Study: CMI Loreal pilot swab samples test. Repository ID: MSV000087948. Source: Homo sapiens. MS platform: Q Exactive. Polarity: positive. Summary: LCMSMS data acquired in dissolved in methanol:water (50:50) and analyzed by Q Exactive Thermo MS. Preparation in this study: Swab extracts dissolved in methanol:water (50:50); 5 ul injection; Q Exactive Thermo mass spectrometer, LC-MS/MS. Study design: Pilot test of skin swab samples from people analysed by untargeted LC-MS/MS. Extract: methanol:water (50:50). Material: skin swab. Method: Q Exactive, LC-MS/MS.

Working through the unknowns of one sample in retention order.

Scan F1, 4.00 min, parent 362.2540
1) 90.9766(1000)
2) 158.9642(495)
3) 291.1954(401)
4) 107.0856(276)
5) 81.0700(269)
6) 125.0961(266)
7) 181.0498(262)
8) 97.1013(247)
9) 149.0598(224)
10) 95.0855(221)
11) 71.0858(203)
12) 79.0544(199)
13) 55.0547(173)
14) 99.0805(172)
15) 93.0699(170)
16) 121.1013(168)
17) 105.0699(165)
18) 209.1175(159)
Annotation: Likely formula C18H32O6 ([M+NH4]+, ion C18H36NO6+). (p = 0.94).
Peaks:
291.1954: C18H27O3+ loss of H9NO3
181.0498: C9H9O4+
149.0598: C9H9O2+
125.0961: C8H13O+
121.1013: C9H13+
107.0856: C8H11+
105.0699: C8H9+
99.0805: C6H11O+
97.1013: C7H13+
95.0855: C7H11+
93.0699: C7H9+
81.0700: C6H9+
79.0544: C6H7+
71.0858: C5H11+
55.0547: C4H7+

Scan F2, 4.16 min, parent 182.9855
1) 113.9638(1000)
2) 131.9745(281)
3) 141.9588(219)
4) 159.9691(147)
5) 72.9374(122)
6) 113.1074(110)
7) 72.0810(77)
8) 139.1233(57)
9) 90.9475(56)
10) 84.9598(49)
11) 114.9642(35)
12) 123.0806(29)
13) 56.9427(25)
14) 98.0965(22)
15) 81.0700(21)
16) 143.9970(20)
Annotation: Likely inorganic or metal-containing ion. (p = 0.80)

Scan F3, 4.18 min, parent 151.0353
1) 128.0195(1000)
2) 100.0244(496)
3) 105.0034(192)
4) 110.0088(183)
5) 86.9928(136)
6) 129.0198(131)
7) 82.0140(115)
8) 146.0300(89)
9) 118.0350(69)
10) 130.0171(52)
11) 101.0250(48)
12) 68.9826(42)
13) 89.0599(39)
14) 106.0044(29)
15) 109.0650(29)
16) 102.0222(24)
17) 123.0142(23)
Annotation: Probably not a sample metabolite as such: magnesium adduct ion, MgC5H7N2O2+. (p = 0.79)

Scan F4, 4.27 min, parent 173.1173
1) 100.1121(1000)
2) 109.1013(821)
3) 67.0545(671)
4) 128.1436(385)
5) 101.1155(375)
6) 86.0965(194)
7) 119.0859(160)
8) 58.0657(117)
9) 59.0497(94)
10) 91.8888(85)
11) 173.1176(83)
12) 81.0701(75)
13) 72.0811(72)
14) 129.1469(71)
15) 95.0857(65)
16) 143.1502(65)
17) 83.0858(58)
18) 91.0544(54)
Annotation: Mass differences fit 3 H2O to 119.0859, CH2O2 + H2O to 109.1013. Small ions: 109.1013 C8H13+, 100.1121 C6H14N+, 95.0857 C7H11+, 83.0858 C6H11+, 81.0701 C6H9+, 67.0545 C5H7+, 59.0497 C3H7O+. No formula scored well. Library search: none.

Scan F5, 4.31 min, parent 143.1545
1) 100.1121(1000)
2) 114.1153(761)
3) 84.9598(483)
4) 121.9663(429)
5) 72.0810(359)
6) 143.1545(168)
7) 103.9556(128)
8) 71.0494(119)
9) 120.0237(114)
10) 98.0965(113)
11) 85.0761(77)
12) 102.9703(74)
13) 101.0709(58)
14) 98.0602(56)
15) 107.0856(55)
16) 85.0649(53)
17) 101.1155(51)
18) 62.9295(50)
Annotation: Likely formula C8H18N2 ([M+H]+, ion C8H19N2+). (p = 0.73).
Peaks:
143.1545: precursor
100.1121: C6H14N+ loss of C2H5N
98.0965: C6H12N+ loss of C2H7N
85.0761: C4H9N2+ loss of C4H10
72.0810: C4H10N+ loss of C4H9N

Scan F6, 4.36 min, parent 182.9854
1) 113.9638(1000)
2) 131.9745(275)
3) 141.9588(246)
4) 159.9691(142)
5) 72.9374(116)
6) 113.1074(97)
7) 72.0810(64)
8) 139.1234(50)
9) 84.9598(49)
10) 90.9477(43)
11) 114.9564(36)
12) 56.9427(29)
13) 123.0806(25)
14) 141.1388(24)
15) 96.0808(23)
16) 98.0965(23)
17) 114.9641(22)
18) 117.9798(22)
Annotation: Likely inorganic or metal-containing ion. (p = 0.80)

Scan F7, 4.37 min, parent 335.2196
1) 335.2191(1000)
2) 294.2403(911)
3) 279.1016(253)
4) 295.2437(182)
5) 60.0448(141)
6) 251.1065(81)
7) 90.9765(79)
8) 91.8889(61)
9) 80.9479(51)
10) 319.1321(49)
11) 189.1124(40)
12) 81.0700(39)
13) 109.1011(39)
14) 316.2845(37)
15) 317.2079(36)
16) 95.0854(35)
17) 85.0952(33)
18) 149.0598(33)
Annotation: Ion formula C18H32NaO4+; adduct and structure open. Another ion of the same compound would help confirm this. Some main peaks are unassigned, so the spectrum may be mixed.

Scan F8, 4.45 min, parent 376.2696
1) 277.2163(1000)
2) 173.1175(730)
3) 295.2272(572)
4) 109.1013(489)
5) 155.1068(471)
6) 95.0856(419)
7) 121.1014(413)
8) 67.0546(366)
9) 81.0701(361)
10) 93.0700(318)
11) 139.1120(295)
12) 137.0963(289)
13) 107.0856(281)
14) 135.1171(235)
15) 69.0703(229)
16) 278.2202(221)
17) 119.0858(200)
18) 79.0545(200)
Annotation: Candidate ion formulas, none certain: C19H38NO6+ (96% of fragment height). If C19H38NO6+: assigned ions: 295.2272 C18H31O3+, 277.2163 C18H29O2+, 173.1175 C9H17O3+, 155.1068 C9H15O2+, 139.1120 C9H15O+, 137.0963 C9H13O+, 135.1171 C10H15+, 121.1014 C9H13+, 119.0858 C9H11+, 109.1013 C8H13+, 107.0856 C8H11+, 95.0856 C7H11+, 93.0700 C7H9+, 81.0701 C6H9+, 79.0545 C6H7+, 69.0703 C5H9+, 67.0546 C5H7+. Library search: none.

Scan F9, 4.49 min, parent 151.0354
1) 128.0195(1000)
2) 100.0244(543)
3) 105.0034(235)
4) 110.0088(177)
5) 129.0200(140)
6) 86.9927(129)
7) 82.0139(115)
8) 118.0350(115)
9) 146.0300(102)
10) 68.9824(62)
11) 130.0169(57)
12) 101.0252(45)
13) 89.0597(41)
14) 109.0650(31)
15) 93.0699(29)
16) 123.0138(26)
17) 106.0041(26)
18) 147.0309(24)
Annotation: Probably not a sample metabolite as such: magnesium adduct ion, MgC5H7N2O2+. (p = 0.79)

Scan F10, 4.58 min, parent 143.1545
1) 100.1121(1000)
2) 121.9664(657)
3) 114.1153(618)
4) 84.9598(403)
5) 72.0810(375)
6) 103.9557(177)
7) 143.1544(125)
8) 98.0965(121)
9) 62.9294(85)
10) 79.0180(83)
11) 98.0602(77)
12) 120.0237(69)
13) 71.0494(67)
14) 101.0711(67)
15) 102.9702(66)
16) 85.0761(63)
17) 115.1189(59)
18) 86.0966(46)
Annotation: Likely formula C8H18N2 ([M+H]+, ion C8H19N2+). (p = 0.80).
Peaks:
143.1544: precursor
100.1121: C6H14N+ loss of C2H5N
98.0965: C6H12N+ loss of C2H7N
86.0966: C5H12N+ loss of C3H7N
85.0761: C4H9N2+ loss of C4H10
72.0810: C4H10N+ loss of C4H9N

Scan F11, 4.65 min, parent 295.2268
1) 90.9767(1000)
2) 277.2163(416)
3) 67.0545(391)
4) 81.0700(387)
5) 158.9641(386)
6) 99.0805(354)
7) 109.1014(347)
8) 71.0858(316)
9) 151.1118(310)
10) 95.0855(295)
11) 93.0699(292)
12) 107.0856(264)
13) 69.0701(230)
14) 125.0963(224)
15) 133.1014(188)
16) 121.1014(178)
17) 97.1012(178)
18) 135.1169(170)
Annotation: Likely formula C18H30O3 ([M+H]+, ion C18H31O3+). (p = 0.83).
Peaks:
277.2163: C18H29O2+ loss of H2O
151.1118: C10H15O+
135.1169: C10H15+
133.1014: C10H13+
125.0963: C8H13O+
121.1014: C9H13+
109.1014: C8H13+
107.0856: C8H11+
99.0805: C6H11O+
97.1012: C7H13+
95.0855: C7H11+
93.0699: C7H9+
81.0700: C6H9+
71.0858: C5H11+
69.0701: C5H9+
67.0545: C5H7+

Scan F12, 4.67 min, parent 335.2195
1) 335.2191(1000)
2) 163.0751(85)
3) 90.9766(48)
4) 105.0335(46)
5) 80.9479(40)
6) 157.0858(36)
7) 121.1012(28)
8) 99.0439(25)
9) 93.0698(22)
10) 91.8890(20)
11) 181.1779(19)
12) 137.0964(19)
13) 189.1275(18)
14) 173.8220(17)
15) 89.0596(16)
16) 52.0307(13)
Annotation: Ion formula probably C18H32NaO4+. A better scan would help confirm this. (p = 0.69).
Peaks:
335.2191: precursor
163.0751: C10H11O2+
157.0858: C8H13O3+
137.0964: C9H13O+
121.1012: C9H13+
105.0335: C7H5O+
99.0439: C5H7O2+
93.0698: C7H9+

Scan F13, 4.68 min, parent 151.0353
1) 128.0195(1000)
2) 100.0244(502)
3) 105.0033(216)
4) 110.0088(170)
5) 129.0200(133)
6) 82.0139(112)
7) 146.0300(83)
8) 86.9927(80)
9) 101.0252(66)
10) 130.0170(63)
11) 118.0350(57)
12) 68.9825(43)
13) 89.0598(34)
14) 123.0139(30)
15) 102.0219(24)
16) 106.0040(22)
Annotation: Probably not a sample metabolite as such: magnesium adduct ion, MgC5H7N2O2+. (p = 0.79)

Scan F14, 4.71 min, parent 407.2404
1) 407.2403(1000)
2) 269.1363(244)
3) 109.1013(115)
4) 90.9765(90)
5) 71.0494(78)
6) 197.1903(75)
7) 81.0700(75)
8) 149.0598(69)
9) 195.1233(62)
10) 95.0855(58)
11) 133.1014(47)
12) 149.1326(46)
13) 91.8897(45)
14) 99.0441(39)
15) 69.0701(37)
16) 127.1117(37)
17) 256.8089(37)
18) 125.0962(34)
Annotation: Ion formula probably C21H36NaO6+. (p = 0.59).
Peaks:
407.2403: precursor
269.1363: C12H22NaO5+
197.1903: C13H25O+
195.1233: C8H19O5+
149.1326: C11H17+
149.0598: C9H9O2+
133.1014: C10H13+
127.1117: C8H15O+
125.0962: C8H13O+
109.1013: C8H13+
99.0441: C5H7O2+
95.0855: C7H11+
81.0700: C6H9+
71.0494: C4H7O+
69.0701: C5H9+

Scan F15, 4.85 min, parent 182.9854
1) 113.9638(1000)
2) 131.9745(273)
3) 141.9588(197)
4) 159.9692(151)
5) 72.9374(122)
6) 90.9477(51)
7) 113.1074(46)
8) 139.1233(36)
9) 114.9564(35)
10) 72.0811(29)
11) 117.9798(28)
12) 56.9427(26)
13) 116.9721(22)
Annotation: Likely inorganic or metal-containing ion. (p = 0.80)
